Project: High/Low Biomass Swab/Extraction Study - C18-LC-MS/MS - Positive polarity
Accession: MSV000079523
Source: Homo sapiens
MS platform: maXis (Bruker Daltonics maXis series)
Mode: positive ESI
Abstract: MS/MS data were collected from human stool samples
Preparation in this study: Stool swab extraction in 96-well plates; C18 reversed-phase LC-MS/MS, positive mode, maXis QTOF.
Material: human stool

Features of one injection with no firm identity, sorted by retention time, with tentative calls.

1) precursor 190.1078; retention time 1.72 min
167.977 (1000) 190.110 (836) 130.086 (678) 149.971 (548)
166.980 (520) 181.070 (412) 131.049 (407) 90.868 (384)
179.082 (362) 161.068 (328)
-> Mass differences fit C2H4O2 to 130.086. No confident formula. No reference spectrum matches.

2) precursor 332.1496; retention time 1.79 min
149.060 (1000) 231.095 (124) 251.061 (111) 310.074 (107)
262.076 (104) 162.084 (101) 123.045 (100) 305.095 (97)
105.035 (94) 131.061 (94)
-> Ion formula probably C18H22NO5+.

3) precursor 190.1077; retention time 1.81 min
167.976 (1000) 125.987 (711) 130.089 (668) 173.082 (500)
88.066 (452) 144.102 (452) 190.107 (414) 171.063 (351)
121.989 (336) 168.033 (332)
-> Mass differences fit NH3 to 173.082, CH2O2 to 144.102. Ion formula probably C8H16NO4+. Much of the strong signal is not assigned to this ion.

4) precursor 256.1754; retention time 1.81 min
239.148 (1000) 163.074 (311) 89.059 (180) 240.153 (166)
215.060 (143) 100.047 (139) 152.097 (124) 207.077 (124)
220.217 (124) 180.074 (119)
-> Mass differences fit NH3 to 239.148. No confident formula. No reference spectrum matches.

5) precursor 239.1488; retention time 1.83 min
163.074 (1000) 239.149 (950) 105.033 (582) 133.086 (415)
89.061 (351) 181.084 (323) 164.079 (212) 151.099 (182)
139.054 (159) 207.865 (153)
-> Fragments with one fitting formula: 89.061 C4H9O2+. Possible markers: 89.061 (polyethylene glycol unit). No confident formula. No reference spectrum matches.

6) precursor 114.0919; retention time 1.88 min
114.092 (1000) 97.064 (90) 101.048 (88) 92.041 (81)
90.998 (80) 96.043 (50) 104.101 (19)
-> Mass differences fit NH3 to 97.064. Ion formula probably C6H12NO+.

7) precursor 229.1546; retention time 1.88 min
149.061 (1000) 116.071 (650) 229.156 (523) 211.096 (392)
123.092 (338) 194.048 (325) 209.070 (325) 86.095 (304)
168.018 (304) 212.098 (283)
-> Fragments with one fitting formula: 116.071 C5H10NO2+, 86.095 C5H12N+. Possible markers: 86.095 (leucine or isoleucine immonium). No confident formula. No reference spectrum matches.

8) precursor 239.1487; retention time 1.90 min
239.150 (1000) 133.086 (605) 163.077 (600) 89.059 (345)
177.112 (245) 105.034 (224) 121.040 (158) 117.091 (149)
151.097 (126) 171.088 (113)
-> Fragments with one fitting formula: 89.059 C4H9O2+. Possible markers: 89.059 (polyethylene glycol unit). No confident formula. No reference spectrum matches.

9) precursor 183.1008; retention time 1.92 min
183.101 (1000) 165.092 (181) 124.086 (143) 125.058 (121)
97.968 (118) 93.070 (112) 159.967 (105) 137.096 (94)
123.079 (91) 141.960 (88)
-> Mass differences fit CH2O2 to 137.096, C2H4O2 to 123.079. Ion formula probably C10H15O3+.

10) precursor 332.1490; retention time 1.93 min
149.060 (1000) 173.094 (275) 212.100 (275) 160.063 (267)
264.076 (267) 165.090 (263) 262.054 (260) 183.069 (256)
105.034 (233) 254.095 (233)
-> Ion formula probably C18H22NO5+. This scan alone may not settle the call.

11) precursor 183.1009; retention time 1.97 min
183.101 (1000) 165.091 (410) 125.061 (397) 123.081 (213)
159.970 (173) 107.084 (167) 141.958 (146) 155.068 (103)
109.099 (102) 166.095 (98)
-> Mass differences fit H2O to 165.091, C2H4 to 155.068. Ion formula probably C10H15O3+.

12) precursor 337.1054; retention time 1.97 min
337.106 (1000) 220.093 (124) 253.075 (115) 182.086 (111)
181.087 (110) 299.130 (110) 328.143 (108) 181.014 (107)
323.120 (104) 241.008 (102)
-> Composition C18H18NaO5+; not identified further. Another ion of the same compound would help confirm this.

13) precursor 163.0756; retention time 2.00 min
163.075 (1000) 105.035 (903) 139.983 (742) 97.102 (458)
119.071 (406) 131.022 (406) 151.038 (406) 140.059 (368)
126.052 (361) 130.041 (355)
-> Ion formula probably C10H11O2+. Much of the strong signal is not assigned to this ion.

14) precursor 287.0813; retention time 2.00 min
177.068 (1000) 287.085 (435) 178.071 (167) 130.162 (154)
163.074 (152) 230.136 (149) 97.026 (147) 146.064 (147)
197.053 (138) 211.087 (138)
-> Mass differences fit C2H8NO4P to 146.064. No confident formula. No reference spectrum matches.

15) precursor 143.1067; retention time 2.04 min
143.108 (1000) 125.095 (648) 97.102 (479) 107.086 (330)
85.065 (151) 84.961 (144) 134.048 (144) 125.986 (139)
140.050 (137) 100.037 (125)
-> Mass differences fit H2O to 125.095, 2 H2O to 107.086. C8H15O2+; most likely C8H14O2 as [M+H]+. No structure assigned. This scan alone may not settle the call.

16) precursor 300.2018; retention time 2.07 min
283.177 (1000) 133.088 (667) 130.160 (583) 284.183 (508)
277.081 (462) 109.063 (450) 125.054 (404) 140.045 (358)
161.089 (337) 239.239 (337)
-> Mass differences fit NH3 to 283.177. Fragments with one fitting formula: 130.160 C8H20N+. No confident formula. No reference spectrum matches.

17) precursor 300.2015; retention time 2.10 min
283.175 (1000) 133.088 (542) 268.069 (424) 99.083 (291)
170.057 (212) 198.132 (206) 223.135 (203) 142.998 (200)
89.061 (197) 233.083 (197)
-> Mass differences fit NH3 to 283.175. Ion formula probably C12H30NO7+. This scan alone may not settle the call. Much of the strong signal is not assigned to this ion.

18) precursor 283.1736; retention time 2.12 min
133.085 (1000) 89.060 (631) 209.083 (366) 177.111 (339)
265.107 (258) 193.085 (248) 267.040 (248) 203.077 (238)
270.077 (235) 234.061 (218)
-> Fragments with one fitting formula: 89.060 C4H9O2+. Possible markers: 89.060 (polyethylene glycol unit). No confident formula. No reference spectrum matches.

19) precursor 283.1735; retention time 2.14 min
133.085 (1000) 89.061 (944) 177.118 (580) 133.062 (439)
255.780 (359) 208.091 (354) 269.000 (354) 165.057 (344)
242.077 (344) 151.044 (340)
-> Composition C12H27O7+; not identified further. This scan alone may not settle the call. Much of the strong signal is not assigned to this ion.

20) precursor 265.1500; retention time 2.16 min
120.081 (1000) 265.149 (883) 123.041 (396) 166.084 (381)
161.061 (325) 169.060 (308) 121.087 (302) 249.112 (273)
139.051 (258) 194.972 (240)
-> Fragments with one fitting formula: 120.081 C8H10N+. Possible markers: 120.081 (phenylalanine immonium). No confident formula. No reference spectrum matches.

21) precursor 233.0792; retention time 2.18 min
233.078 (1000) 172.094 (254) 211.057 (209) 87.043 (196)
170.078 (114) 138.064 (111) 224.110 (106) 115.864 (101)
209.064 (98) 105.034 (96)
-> Composition C11H14NaO4+; not identified further. Another ion of the same compound would help confirm this.

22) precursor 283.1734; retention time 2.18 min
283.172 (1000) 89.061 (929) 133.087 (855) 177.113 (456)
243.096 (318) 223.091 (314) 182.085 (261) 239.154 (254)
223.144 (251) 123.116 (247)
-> Fragments with one fitting formula: 89.061 C4H9O2+. Possible markers: 89.061 (polyethylene glycol unit). No confident formula. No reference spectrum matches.

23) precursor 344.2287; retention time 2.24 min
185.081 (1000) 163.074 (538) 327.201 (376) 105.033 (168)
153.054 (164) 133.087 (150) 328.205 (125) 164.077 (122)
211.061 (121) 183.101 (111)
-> Mass differences fit NH3 to 327.201. Likely heptaethylene glycol, OCCOCCOCCOCCOCCOCCOCCO (C14H30O8, [M+NH4]+). This scan alone may not settle the call.
Possible structures for C14H30O8 [M+NH4]+ (probability): 74% heptaethylene glycol, OCCOCCOCCOCCOCCOCCOCCO; 26% something else

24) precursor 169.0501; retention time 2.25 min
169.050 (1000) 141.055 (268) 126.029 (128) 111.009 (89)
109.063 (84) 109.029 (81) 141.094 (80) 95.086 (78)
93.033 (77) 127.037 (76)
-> Mass differences fit CO to 141.055, C2H4O2 to 109.029. Composition C8H9O4+; not identified further.

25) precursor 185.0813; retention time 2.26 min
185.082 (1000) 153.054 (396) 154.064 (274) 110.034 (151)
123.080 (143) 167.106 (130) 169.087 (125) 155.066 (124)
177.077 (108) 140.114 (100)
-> Mass differences fit CH4O to 153.054. Composition C9H13O4+; not identified further. May be an in-source fragment.

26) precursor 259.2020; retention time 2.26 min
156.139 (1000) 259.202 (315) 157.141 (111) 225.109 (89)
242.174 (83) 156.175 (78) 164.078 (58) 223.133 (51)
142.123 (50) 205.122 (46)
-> Ion formula probably C13H27N2O3+.

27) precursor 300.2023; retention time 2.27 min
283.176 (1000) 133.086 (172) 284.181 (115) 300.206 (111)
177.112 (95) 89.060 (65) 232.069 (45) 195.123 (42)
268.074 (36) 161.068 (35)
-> Mass differences fit NH3 to 283.176. Likely Hexaethylene glycol, OCCOCCOCCOCCOCCOCCO (C12H26O7, [M+NH4]+). Likely class: Organooxygen compounds. This scan alone may not settle the call.
Possible structures for C12H26O7 [M+NH4]+ (probability): 89% Hexaethylene glycol, OCCOCCOCCOCCOCCOCCO; 11% something else

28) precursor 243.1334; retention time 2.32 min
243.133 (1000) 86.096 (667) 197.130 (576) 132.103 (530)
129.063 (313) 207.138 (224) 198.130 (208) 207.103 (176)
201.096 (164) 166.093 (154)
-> Ion formula probably C11H19N2O4+.

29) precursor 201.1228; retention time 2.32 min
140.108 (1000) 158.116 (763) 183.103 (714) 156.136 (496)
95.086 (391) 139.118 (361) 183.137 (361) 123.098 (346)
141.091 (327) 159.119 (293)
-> Mass differences fit HNCO to 158.116. Composition C9H17N2O3+; not identified further. This scan alone may not settle the call. Much of the strong signal is not assigned to this ion.

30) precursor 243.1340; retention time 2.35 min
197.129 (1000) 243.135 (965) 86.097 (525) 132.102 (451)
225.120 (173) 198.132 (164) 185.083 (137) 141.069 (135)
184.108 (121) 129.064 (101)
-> Mass differences fit CH2O2 to 197.129. C11H19N2O4+; most likely C11H18N2O4 as [M+H]+. No structure assigned. Likely class: Carboxylic acids and derivatives.
Possible structures for C11H18N2O4 [M+H]+ (probability): 37% Pyroglutamylleucine, CC(C)CC(NC(=O)C1CCC(=O)N1)C(=O)O; 19% PyroglutamylIsoleucine, CCC(C)C(NC(=O)C1CCC(=O)N1)C(=O)O; 44% something else

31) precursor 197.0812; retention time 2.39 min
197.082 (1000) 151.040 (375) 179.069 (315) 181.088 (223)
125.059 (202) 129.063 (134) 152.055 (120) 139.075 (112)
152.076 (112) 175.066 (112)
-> Mass differences fit H2O to 179.069, C2H6O to 151.040. Composition C10H13O4+; not identified further.

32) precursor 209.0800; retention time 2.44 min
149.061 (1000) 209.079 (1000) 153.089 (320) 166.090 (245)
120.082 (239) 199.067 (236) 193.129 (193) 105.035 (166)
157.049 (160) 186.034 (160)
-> No confident formula. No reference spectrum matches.

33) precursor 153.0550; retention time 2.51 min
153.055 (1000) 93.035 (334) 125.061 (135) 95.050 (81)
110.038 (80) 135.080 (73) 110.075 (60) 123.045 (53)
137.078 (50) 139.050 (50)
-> Mass differences fit CO to 125.061, C2H4O2 to 93.035. C8H9O3+; most likely C8H8O3 as [M+H]+. No structure assigned.

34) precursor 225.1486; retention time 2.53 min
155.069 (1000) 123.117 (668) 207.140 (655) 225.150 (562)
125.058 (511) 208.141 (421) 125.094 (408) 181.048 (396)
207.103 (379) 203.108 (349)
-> Composition C13H21O3+; not identified further. This scan alone may not settle the call. Much of the strong signal is not assigned to this ion.
